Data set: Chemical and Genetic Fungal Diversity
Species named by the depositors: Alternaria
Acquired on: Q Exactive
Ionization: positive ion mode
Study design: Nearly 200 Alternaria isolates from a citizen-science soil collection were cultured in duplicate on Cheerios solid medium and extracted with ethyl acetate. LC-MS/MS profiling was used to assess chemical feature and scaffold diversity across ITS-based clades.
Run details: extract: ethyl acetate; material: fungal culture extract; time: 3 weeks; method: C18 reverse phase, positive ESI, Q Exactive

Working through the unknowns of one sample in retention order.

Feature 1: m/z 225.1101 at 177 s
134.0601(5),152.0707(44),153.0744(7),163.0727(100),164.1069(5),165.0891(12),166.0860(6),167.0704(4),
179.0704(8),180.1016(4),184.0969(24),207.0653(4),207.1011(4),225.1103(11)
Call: Best ion formula, uncertain: C10H18NaO4+. The call may need more than this one scan. Estimated probability 0.70.
Fragment ions: 163.0727 C8H12NaO2+ (loss of C2H6O2) | 165.0891 C8H14NaO2+ (loss of C2H4O2) | 225.1103 C10H18NaO4+ precursor

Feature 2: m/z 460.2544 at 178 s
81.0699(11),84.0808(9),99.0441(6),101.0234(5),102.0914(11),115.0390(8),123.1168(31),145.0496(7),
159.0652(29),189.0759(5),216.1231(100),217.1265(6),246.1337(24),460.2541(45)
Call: Ion C22H38NO9+, likely [M+H]+ of C22H37NO9; structure open. Estimated probability 0.70.
Fragment ions: 81.0699 C6H9+ | 84.0808 C5H10N+ | 99.0441 C5H7O2+ | 101.0234 C4H5O3+ | 102.0914 C5H12NO+ | 115.0390 C5H7O3+ | 123.1168 C9H15+ | 145.0496 C6H9O4+ | 159.0652 C7H11O4+ | 189.0759 C8H13O5+ | 216.1231 C10H18NO4+ | 246.1337 C11H20NO5+ | 460.2541 C22H38NO9+ precursor

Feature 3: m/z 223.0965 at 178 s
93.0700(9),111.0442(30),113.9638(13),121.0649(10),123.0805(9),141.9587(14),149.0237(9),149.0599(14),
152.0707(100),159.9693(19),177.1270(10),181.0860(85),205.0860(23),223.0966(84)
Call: Ion C12H15O4+, likely [M+H]+ of C12H14O4; structure open.

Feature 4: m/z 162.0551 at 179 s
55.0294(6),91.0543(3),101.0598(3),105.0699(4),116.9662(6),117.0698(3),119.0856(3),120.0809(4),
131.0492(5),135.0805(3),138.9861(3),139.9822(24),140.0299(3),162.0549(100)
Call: Best ion formula, uncertain: C9H8NO2+. This scan alone may not settle the call.

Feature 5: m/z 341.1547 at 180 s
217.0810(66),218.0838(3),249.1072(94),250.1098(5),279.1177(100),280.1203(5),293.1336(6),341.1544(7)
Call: Ion C11H22N6NaO5+, likely [M+Na]+ of C11H22N6O5; structure open. Estimated probability 0.77.
Structure candidates for C11H22N6O5 [M+Na]+, most likely first: COCNc1nc(N(CO)COC)nc(N(CO)COC)n1 20% | COCN(CO)c1nc(NCO)nc(N(COC)COC)n1 17% | other 63%
Fragment ions: 249.1072 C8H14N6NaO2+ (loss of C3H8O3) | 279.1177 C9H16N6NaO3+ (loss of C2H6O2) | 293.1336 C10H18N6NaO3+ (loss of CH4O2) | 341.1544 C11H22N6NaO5+ precursor

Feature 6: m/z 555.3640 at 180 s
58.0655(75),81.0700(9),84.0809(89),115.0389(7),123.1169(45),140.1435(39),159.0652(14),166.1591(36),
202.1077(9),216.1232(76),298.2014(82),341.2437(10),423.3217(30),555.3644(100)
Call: Ion C29H51N2O8+, likely [M+H]+ of C29H50N2O8; structure open. Estimated probability 0.90.
Fragment ions: 58.0655 C3H8N+ | 81.0700 C6H9+ | 84.0809 C5H10N+ | 115.0389 C5H7O3+ | 123.1169 C9H15+ | 140.1435 C9H18N+ | 159.0652 C7H11O4+ | 166.1591 C11H20N+ | 202.1077 C9H16NO4+ | 216.1232 C10H18NO4+ | 298.2014 C16H28NO4+ | 341.2437 C18H33N2O4+ | 423.3217 C24H43N2O4+ (loss of C5H8O4) | 555.3644 C29H51N2O8+ precursor

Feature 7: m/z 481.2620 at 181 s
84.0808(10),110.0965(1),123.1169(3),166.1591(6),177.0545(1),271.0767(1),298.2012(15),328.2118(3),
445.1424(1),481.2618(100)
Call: Low-mass fragments fit 166.1591 C11H20N+, 123.1169 C9H15+, 110.0965 C7H12N+, 84.0808 C5H10N+. Often a marker: 84.0808 (lysine or pipecolate immonium); isomers are possible. No confident formula. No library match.

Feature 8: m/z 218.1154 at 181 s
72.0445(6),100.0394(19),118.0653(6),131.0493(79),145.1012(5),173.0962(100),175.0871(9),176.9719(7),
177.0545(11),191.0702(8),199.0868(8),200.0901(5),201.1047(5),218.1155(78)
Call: Ion formula C11H17NNaO2+; adduct and structure open. Another ion of the same compound would help confirm this.
